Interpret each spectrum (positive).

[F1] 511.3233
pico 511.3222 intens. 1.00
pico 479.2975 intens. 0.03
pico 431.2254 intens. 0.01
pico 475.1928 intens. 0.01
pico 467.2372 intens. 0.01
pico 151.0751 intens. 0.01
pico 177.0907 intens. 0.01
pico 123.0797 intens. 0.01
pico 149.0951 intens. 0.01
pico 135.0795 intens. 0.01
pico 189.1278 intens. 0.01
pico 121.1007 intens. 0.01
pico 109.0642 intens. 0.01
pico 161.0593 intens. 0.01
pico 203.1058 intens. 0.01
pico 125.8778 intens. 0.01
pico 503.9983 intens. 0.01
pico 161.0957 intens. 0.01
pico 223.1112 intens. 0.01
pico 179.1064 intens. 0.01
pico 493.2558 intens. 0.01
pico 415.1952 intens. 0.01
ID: Peaks explained: 177.0907 C11H13O2+, 151.0751 C9H11O2+, 149.0951 C10H13O+, 123.0797 C8H11O+. Best ion formula, uncertain: C26H48NaO8+. Observed at 7.2 min.

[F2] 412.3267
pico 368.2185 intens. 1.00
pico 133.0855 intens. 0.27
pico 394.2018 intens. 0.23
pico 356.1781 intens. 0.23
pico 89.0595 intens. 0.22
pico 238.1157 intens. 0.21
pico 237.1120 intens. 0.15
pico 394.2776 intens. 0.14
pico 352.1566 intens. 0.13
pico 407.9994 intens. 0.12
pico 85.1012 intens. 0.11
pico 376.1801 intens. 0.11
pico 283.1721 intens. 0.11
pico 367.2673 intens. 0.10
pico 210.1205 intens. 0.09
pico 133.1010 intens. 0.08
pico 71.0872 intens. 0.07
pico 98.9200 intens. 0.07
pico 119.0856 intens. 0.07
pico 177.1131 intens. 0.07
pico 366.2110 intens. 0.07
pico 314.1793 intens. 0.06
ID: Losses from the precursor: C2H7N to 367.2673. Peaks explained: 367.2673 C18H39O7+, 133.0855 C6H13O3+, 89.0595 C4H9O2+, 85.1012 C6H13+. Best ion formula, uncertain: C20H46NO7+. Observed at 7.2 min.

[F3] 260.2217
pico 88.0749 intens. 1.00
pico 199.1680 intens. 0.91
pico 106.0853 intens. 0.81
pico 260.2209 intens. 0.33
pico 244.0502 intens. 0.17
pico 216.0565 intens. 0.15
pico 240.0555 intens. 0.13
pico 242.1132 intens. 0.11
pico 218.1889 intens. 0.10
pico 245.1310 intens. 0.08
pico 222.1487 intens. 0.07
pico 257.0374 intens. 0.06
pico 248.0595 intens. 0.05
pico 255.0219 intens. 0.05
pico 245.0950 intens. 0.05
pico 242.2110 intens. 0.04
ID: Likely N,N-bis(2-hydroxyethyl)decanamide, CCCCCCCCCC(=O)N(CCO)CCO (C14H29NO3, [M+H]+). This scan alone may not settle the call. Estimated probability 0.73. Observed at 7.3 min.
Chance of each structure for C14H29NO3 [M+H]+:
73% N,N-bis(2-hydroxyethyl)decanamide, CCCCCCCCCC(=O)N(CCO)CCO
27% something else

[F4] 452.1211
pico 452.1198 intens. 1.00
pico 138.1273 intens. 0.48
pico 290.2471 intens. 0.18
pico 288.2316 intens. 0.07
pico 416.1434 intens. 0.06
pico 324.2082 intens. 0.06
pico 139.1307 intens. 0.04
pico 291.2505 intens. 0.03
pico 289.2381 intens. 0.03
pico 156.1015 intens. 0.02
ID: Losses from the precursor: HCl to 416.1434. Small ions: 138.1273 C9H16N+. Observed at 7.0 min.

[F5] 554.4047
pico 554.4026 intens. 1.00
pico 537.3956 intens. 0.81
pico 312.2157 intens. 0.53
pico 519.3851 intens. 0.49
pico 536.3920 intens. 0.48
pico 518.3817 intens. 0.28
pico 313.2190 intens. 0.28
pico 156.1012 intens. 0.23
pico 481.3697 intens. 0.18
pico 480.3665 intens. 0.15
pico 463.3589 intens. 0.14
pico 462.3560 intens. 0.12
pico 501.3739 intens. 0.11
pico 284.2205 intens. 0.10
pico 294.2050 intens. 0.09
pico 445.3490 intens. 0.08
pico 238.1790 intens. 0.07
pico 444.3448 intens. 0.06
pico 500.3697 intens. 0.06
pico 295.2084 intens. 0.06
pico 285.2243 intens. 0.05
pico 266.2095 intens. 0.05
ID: Losses from the precursor: H2O to 536.3920, 2 H2O to 518.3817. Fragment formulas: 536.3920 C31H54NO6+, 518.3817 C31H52NO5+, 312.2157 C17H30NO4+. C31H56NO7+; most likely C31H55NO7 as [M+H]+. No structure assigned. Observed at 7.2 min.

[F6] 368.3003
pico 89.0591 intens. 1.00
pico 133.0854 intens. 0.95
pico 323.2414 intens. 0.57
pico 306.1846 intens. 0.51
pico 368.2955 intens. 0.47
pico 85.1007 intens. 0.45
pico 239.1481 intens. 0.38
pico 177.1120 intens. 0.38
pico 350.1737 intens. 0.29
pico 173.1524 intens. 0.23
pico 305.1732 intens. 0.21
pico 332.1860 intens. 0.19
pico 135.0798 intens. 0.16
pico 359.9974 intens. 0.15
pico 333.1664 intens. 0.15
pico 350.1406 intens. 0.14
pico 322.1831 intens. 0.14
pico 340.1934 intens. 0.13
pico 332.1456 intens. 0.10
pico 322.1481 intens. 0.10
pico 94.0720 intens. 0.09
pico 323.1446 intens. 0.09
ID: Losses from the precursor: C2H7N to 323.2414. Main product ions: 323.2414 C16H35O6+, 239.1481 C10H23O6+, 177.1120 C8H17O4+, 133.0854 C6H13O3+, 89.0591 C4H9O2+, 85.1007 C6H13+. [M+NH4]+ of C18H38O6; a weak lead is 3,6,9,12,15-Pentaoxatricosan-1-ol, CCCCCCCCOCCOCCOCCOCCOCCO or something close to it. Estimated probability 0.51. Observed at 7.1 min.
Chance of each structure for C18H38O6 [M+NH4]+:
39% 3,6,9,12,15-Pentaoxatricosan-1-ol, CCCCCCCCOCCOCCOCCOCCOCCO
10% CCCCCCOCCOCCOCCOCCOCCOCC
3% CCCCC(C)CCOCCOCCOCCOCCOCCO
48% something else

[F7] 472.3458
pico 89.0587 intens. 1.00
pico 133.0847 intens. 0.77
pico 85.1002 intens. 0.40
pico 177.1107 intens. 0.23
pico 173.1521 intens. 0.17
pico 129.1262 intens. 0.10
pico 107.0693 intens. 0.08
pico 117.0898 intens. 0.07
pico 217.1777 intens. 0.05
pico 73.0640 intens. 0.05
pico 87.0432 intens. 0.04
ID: Fragments: 133.0847 C6H13O3+, 89.0587 C4H9O2+. Tentatively CCCCCCOCCOCCOCCOCCOCCOCCOCCOCCO (C22H46O9, [M+NH4]+). Estimated probability 0.59. Observed at 7.4 min.
Chance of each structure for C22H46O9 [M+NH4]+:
59% CCCCCCOCCOCCOCCOCCOCCOCCOCCOCCO
8% CCC(C)CCOCCOCCOCCOCCOCCOCCOCCOCCO
33% something else

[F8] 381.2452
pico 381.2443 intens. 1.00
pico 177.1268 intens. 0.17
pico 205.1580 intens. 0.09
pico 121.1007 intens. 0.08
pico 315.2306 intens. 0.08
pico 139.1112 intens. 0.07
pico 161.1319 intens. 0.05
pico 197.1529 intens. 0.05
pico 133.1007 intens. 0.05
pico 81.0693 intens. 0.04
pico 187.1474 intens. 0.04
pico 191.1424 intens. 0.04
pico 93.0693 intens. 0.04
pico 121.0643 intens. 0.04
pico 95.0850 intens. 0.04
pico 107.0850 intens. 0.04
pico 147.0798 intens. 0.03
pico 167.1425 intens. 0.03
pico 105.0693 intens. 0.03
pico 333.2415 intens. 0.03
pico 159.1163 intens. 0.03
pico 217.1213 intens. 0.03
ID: Losses from the precursor: CH4S to 333.2415. Ranked ion formulas (unconfirmed): C22H37O3S+ (100% of fragment height). If C22H37O3S+: fragments: 315.2306 C21H31O2+, 205.1580 C14H21O+, 177.1268 C12H17O+, 161.1319 C12H17+, 139.1112 C9H15O+, 121.1007 C9H13+. Observed at 6.9 min.

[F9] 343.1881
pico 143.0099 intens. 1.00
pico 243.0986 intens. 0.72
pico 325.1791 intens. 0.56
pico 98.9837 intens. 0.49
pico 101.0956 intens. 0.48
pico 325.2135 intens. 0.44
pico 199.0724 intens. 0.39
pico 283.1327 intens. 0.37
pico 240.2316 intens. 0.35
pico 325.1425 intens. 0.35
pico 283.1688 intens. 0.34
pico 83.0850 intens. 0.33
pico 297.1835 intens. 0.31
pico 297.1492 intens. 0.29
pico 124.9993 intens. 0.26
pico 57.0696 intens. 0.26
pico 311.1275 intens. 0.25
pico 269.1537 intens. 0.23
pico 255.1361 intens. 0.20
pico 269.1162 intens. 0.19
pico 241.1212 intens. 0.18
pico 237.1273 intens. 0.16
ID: Peaks explained: 243.0986 C8H20O6P+, 143.0099 C2H8O5P+, 98.9837 H4O4P+. Tentatively bis(2-butoxyethyl) 2-hydroxyethyl phosphate, CCCCOCCOP(=O)(OCCO)OCCOCCCC (C14H31O7P, [M+H]+). Observed at 7.3 min.

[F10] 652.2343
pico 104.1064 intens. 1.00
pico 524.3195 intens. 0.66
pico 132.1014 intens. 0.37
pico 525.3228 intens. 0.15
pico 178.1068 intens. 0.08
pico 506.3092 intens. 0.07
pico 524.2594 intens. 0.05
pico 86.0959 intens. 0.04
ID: Small ions: 132.1014 C6H14NO2+, 104.1064 C5H14NO+. Observed at 7.3 min.

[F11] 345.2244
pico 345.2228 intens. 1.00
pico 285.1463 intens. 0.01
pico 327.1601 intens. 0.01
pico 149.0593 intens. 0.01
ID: Best ion formula, uncertain: C16H34NaO6+. Another ion of the same compound would help confirm this. Observed at 7.1 min.

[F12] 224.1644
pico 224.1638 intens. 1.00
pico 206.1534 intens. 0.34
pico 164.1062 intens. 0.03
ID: Losses from the precursor: H2O to 206.1534. Peaks explained: 206.1534 C13H20NO+, 164.1062 C10H14NO+. C13H22NO2+; most likely C13H21NO2 as [M+H]+. No structure assigned. Estimated probability 0.87. Observed at 7.1 min.

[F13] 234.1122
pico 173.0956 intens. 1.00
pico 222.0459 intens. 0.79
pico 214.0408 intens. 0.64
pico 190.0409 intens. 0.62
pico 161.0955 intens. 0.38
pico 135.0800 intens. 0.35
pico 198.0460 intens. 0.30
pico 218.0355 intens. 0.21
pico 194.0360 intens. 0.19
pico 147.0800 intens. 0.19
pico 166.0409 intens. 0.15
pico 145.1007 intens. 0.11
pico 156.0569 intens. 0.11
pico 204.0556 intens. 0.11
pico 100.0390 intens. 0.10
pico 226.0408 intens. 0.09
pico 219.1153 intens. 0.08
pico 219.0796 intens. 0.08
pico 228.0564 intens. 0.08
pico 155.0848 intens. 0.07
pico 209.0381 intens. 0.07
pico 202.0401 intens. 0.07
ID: The ion is C13H16NO3+. Observed at 7.0 min.

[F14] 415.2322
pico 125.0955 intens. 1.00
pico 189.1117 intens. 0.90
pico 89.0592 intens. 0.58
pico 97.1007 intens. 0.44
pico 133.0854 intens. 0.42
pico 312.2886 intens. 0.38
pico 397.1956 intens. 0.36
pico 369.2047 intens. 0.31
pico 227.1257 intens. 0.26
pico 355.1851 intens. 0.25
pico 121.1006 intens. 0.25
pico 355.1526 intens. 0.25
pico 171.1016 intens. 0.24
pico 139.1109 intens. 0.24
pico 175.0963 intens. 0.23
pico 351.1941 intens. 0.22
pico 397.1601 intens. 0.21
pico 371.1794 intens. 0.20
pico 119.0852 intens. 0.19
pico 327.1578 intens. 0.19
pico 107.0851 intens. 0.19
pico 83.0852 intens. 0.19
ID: Fragment formulas: 189.1117 C9H17O4+, 125.0955 C8H13O+, 97.1007 C7H13+, 89.0592 C4H9O2+. Best ion formula, uncertain: C21H35O8+. Estimated probability 0.57. Observed at 7.0 min.

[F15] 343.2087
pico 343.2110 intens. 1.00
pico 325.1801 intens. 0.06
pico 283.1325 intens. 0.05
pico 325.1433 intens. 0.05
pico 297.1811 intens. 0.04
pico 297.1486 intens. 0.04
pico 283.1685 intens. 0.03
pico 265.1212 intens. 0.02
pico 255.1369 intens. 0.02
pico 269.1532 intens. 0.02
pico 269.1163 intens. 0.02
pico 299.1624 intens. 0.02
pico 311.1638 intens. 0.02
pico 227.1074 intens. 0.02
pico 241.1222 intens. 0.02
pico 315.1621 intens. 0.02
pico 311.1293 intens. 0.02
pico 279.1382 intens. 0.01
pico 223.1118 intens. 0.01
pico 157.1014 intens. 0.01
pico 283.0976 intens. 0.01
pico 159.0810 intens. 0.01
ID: Likely calcium adduct ion: CaC16H35N2OS+. Estimated probability 0.68. Observed at 7.2 min.

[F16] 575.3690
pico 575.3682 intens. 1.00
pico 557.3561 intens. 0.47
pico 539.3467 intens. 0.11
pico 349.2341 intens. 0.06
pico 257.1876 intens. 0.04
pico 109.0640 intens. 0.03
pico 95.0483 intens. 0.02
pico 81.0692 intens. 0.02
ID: Losses from the precursor: H2O to 557.3561, 2 H2O to 539.3467. Best ion formula, uncertain: C32H51N2O7+. This scan alone may not settle the call. Estimated probability 0.79. Observed at 7.0 min.

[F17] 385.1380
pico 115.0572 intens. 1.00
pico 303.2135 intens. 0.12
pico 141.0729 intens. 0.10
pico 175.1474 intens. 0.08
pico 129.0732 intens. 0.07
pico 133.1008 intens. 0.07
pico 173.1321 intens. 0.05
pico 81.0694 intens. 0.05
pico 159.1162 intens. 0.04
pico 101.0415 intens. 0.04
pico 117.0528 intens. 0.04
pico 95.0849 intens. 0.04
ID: Small ions: 173.1321 C13H17+, 133.1008 C10H13+. Ranked ion formulas (unconfirmed): C23H26ClOS+ (89% of fragment height). Observed at 7.2 min.

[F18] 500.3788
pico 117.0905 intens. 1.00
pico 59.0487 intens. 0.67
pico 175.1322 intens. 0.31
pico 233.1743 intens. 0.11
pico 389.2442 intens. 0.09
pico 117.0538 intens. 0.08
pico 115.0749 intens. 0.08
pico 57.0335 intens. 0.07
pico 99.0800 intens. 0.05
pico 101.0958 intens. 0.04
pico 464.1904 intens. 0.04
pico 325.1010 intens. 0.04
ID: Assigned ions: 233.1743 C12H25O4+, 175.1322 C9H19O3+, 117.0905 C6H13O2+, 59.0487 C3H7O+. Likely PPG (8), CC(O)COC(C)COC(C)COC(C)COC(C)COC(C)COC(C)COC(C)CO (C24H50O9, [M+NH4]+). Estimated probability 0.70. Observed at 7.2 min.
Chance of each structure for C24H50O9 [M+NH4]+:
70% PPG (8), CC(O)COC(C)COC(C)COC(C)COC(C)COC(C)COC(C)COC(C)CO
6% CC(O)COC(C)COC(C)COC(C)COCC(C)OCC(C)OCC(C)OCC(C)O
24% something else

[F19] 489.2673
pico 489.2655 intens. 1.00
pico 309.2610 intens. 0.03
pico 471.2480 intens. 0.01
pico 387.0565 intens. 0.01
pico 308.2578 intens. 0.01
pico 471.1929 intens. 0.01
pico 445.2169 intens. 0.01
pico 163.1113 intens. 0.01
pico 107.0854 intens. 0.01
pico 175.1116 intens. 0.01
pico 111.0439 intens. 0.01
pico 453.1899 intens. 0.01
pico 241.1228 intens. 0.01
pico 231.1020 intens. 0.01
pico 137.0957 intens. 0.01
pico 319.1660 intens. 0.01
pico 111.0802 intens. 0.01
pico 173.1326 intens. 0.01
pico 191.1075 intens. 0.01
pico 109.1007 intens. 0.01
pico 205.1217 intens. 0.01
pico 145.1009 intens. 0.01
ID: Best ion formula, uncertain: C22H42NaO10+. Another ion of the same compound would help confirm this. Observed at 7.0 min.

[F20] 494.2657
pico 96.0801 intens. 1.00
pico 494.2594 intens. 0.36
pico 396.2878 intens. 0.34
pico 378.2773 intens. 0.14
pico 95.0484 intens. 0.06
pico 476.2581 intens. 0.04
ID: Losses from the precursor: H3PO4 to 396.2878. Small ions: 96.0801 C6H10N+, 95.0484 C6H7O+. Observed at 6.8 min.

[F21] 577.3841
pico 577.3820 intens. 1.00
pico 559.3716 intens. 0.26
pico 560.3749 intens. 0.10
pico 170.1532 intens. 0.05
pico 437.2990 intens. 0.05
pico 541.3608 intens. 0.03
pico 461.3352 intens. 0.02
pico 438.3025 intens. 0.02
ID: Losses from the precursor: H2O to 559.3716. Fragment formulas: 559.3716 C32H51N2O6+, 541.3608 C32H49N2O5+, 437.2990 C24H41N2O5+, 170.1532 C10H20NO+. Best ion formula, uncertain: C32H53N2O7+. Estimated probability 0.66. Observed at 6.8 min.

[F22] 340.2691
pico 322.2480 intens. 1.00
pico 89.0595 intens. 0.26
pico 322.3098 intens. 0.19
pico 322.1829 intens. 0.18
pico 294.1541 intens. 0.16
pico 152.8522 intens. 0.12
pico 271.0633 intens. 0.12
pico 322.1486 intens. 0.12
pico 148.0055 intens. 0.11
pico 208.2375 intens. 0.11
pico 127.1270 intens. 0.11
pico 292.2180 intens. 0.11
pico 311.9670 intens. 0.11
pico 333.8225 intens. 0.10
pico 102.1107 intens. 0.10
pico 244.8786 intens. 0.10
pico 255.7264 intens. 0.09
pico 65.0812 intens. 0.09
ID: The ion is C16H38NO6+. This scan alone may not settle the call. Observed at 7.1 min.

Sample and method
Source given for the study: environmental samples
Acquired on: LTQ Orbitrap Elite
Study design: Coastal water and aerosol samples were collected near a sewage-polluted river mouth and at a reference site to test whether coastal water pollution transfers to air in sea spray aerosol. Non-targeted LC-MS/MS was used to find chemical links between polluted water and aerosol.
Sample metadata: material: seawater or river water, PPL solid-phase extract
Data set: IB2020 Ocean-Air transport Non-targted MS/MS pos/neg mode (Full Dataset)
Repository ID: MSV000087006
